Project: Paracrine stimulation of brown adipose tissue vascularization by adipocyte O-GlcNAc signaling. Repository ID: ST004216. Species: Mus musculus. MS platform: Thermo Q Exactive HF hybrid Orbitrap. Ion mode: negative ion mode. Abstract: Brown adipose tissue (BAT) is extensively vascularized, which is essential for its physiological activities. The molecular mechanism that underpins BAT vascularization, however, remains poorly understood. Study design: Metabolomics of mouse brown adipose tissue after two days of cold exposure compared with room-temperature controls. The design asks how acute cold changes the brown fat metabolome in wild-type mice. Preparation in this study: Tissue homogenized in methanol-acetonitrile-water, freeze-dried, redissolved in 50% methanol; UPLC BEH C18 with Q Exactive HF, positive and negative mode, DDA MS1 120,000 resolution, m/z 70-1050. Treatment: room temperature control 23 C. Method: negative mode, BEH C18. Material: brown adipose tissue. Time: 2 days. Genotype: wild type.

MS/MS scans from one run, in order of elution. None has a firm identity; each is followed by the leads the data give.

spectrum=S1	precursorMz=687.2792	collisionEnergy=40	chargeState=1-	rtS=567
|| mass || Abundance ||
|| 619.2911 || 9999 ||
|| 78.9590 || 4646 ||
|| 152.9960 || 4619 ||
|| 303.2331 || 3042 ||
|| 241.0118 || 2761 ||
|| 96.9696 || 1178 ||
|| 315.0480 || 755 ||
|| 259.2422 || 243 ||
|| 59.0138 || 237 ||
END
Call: A weak lead: LPI 20:4, C29H49O12P, [M-H+HCOONa]-. Another ion of the same compound would help confirm this. Estimated probability 0.59.
Assigned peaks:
619.2911 = C29H48O12P- (CHNaO2 lost)
303.2331 = C20H31O2-
96.9696 = H2O4P-
78.9590 = O3P-

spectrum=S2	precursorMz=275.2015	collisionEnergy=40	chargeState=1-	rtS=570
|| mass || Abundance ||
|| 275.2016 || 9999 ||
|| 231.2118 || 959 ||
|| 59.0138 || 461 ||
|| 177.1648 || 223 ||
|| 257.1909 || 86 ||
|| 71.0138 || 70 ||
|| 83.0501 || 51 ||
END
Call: A weak lead: FA 18:4, C18H28O2, [M-H]-. Estimated probability 0.57.
Assigned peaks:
275.2016 = C18H27O2- precursor
257.1909 = C18H25O- (H2O lost)
231.2118 = C17H27- (CO2 lost)
177.1648 = C13H21- (C5H6O2 lost)
83.0501 = C5H7O- (C13H20O lost)
71.0138 = C3H3O2-
59.0138 = C2H3O2-

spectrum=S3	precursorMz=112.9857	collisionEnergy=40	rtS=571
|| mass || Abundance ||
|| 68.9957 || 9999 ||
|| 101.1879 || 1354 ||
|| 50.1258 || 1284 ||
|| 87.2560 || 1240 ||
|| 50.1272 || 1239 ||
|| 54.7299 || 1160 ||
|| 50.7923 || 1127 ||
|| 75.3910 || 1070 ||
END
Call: Likely formula C2HF3O2 ([M-H]-, ion C2F3O2-). This scan alone may not settle the call. Estimated probability 0.91.
Ranked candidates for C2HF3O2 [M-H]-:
Trifluoroacetic acid, O=C(O)C(F)(F)F 0.26
2,2-difluoro-2-hydroxyacetyl fluoride, O=C(F)C(O)(F)F 0.04
other 0.70
Assigned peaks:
68.9957 = CF3- (CO2 lost)

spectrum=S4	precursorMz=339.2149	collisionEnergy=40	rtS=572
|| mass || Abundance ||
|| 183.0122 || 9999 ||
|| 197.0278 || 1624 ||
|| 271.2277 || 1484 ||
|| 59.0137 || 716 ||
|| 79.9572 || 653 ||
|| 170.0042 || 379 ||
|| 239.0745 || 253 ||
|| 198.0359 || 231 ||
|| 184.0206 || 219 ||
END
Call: Tentative composition C17H32NaO5-. Another ion of the same compound would help confirm this. The spectrum may be mixed.

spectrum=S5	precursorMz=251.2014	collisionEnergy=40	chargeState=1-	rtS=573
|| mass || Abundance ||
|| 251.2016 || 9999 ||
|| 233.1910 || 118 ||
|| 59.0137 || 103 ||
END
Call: A weak lead: FA 16:2, C16H28O2, [M-H]-. Estimated probability 0.55.
Assigned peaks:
251.2016 = C16H27O2- precursor
233.1910 = C16H25O- (H2O lost)
59.0137 = C2H3O2- (C14H24 lost)

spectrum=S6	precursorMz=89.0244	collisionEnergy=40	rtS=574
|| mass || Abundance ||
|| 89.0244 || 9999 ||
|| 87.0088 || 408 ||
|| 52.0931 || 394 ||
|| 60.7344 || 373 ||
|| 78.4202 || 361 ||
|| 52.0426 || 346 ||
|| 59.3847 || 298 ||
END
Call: The ion is C3H5O3-. This scan alone may not settle the call.

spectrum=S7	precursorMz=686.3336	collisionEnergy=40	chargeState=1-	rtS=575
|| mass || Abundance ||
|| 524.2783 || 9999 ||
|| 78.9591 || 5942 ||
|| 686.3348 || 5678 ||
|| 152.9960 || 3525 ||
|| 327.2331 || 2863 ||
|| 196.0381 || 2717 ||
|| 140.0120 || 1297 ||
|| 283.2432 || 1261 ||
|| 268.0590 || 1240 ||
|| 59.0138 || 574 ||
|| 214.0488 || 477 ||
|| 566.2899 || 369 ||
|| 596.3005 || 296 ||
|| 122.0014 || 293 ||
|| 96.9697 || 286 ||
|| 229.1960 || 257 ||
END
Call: Tentative composition C33H53NO12P-. Estimated probability 0.69.
Ranked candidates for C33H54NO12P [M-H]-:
CCC=CCC=CCC=CCC=CCC=CCC=CCCC(=O)OCC(O)COP(=O)(O)OCCNCC1(O)OCC(O)C(O)C1O 0.32
CCC=CCC=CCC=CCC=CCC=CCC=CCCC(=O)OC(CO)COP(=O)(O)OCCNCC1(O)OCC(O)C(O)C1O 0.27
other 0.41
Assigned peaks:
686.3348 = C33H53NO12P- precursor
524.2783 = C27H43NO7P- (C6H10O5 lost)
327.2331 = C22H31O2-
283.2432 = C21H31-
268.0590 = C8H15NO7P-
214.0488 = C5H13NO6P-
196.0381 = C5H11NO5P-
152.9960 = C3H6O5P-
140.0120 = C2H7NO4P-
78.9591 = O3P-
59.0138 = C2H3O2-

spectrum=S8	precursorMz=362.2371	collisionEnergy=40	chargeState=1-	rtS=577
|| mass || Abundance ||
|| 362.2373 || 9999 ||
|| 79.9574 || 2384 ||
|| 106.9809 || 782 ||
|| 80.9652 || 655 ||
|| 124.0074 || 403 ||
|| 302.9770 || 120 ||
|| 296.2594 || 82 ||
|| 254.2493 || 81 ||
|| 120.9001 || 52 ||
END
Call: Likely Tau-C16:0, CCCCCCCCCCCCCCCC(=O)NCCS(=O)(=O)O or a close isomer (C18H37NO4S, [M-H]-). Class: Fatty Acyls. Estimated probability 0.81.
Ranked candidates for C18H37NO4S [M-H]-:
Tau-C16:0, CCCCCCCCCCCCCCCC(=O)NCCS(=O)(=O)O 0.81
other 0.19
Assigned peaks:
362.2373 = C18H36NO4S- precursor
124.0074 = C2H6NO3S-
106.9809 = C2H3O3S-
80.9652 = HO3S-

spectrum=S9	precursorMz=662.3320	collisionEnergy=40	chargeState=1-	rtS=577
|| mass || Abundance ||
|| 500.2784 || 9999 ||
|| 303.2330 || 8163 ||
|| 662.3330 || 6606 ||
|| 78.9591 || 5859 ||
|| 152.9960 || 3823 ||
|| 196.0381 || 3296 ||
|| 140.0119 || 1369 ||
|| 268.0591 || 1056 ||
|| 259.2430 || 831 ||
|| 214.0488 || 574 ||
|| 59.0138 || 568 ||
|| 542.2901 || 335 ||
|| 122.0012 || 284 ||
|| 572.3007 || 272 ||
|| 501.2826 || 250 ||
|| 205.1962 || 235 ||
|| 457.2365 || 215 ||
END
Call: Likely formula C31H54NO12P ([M-H]-, ion C31H53NO12P-). Estimated probability 0.75.
Ranked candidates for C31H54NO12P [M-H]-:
CCCCCC=CCC=CCC=CCC=CCCCC(=O)OCC(O)COP(=O)(O)OCCNCC1(O)OCC(O)C(O)C1O (in silico) 0.07
CCCCCC=CCC=CCC=CCC=CCCCC(=O)OC(CO)COP(=O)(O)OCCNCC1(O)OCC(O)C(O)C1O (in silico) 0.06
other 0.87
Assigned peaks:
662.3330 = C31H53NO12P- precursor
500.2784 = C25H43NO7P- (C6H10O5 lost)
303.2330 = C20H31O2-
268.0591 = C8H15NO7P-
259.2430 = C19H31-
214.0488 = C5H13NO6P-
196.0381 = C5H11NO5P-
152.9960 = C3H6O5P-
140.0119 = C2H7NO4P-
78.9591 = O3P-
59.0138 = C2H3O2-

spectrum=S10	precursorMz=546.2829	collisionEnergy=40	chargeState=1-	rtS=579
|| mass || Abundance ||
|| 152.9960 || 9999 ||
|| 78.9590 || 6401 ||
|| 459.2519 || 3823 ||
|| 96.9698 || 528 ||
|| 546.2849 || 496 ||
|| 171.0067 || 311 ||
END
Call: Tentative composition C26H45NO9P-. Class: Glycerophospholipids. Estimated probability 0.83.
Assigned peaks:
546.2849 = C26H45NO9P- precursor
459.2519 = C23H40O7P- (C3H5NO2 lost)
152.9960 = C3H6O5P-
96.9698 = H2O4P-
78.9590 = O3P-

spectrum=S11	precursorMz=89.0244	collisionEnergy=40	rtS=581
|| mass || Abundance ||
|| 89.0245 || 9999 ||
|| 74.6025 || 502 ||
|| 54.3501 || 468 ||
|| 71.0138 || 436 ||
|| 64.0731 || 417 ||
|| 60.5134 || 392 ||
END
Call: The ion is C3H5O3-. This scan alone may not settle the call.

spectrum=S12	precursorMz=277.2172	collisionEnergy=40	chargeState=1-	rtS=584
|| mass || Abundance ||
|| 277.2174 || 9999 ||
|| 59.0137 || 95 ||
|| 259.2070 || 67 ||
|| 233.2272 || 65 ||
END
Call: Likely formula C18H30O2 ([M-H]-, ion C18H29O2-). Class: Fatty Acyls. Estimated probability 1.00.
Assigned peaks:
277.2174 = C18H29O2- precursor
259.2070 = C18H27O- (H2O lost)
233.2272 = C17H29- (CO2 lost)
59.0137 = C2H3O2-

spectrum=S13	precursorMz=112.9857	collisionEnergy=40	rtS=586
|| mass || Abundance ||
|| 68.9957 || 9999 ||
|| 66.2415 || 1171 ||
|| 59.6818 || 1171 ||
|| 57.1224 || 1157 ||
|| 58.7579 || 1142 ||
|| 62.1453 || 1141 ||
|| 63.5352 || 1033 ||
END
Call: [M-H]- of C2HF3O2; best candidate, uncertain: Trifluoroacetic acid, O=C(O)C(F)(F)F. Class: Carboxylic acids and derivatives. This scan alone may not settle the call. Estimated probability 0.54.
Ranked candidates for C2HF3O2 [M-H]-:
Trifluoroacetic acid, O=C(O)C(F)(F)F 0.54
2,2-difluoro-2-hydroxyacetyl fluoride, O=C(F)C(O)(F)F 0.09
difluoromethyl carbonofluoridate, O=C(F)OC(F)F 0.05
other 0.32
Assigned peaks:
68.9957 = CF3- (CO2 lost)

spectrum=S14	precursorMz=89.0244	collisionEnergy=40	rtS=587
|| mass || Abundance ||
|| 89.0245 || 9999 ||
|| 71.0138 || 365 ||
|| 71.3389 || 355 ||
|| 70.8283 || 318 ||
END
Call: The ion is C3H5O3-. This scan alone may not settle the call.

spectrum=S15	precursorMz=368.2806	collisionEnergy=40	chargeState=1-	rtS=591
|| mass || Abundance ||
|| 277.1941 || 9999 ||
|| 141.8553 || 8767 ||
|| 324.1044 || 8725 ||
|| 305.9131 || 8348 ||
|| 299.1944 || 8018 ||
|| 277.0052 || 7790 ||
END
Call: Tentative composition C21H38NO4-.

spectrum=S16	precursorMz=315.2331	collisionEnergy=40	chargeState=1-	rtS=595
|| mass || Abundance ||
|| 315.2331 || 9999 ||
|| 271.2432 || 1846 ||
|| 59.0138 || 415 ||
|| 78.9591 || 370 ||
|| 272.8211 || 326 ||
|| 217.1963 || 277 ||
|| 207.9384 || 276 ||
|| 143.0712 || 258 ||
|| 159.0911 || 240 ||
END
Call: A weak lead: FA 21:5, C21H32O2, [M-H]-. Estimated probability 0.60.
Assigned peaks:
315.2331 = C21H31O2- precursor
271.2432 = C20H31- (CO2 lost)
217.1963 = C16H25- (C5H6O2 lost)
59.0138 = C2H3O2-

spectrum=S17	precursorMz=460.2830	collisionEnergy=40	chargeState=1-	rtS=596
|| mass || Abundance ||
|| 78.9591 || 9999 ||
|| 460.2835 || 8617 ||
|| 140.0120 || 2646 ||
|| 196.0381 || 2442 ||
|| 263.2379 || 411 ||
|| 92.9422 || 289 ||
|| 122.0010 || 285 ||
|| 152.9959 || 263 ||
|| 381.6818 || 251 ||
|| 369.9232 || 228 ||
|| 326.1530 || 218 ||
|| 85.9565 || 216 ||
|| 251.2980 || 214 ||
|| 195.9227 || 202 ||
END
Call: A weak lead: LPE O-18:3, C23H44NO6P, [M-H]-. Estimated probability 0.60.
Assigned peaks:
460.2835 = C23H43NO6P- precursor
263.2379 = C18H31O- (C5H12NO5P lost)
196.0381 = C5H11NO5P-
140.0120 = C2H7NO4P-
78.9591 = O3P-

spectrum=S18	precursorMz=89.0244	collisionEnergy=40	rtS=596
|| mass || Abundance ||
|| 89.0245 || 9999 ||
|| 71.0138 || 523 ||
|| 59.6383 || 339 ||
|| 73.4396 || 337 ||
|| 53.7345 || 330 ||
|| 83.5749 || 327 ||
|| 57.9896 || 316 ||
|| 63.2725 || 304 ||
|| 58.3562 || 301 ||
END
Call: The ion is C3H5O3-. This scan alone may not settle the call.

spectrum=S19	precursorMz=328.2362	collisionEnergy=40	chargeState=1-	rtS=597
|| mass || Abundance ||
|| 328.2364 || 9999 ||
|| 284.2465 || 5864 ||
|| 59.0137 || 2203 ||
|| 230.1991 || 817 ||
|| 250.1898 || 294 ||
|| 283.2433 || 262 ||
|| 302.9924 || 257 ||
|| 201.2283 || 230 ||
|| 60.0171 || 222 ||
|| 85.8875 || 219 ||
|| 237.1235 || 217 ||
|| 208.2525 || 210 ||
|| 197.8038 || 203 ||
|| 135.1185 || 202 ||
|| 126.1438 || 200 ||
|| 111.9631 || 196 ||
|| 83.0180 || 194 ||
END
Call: The ion is C22H31O2-. What was isolated is the M+1 isotope of that ion.
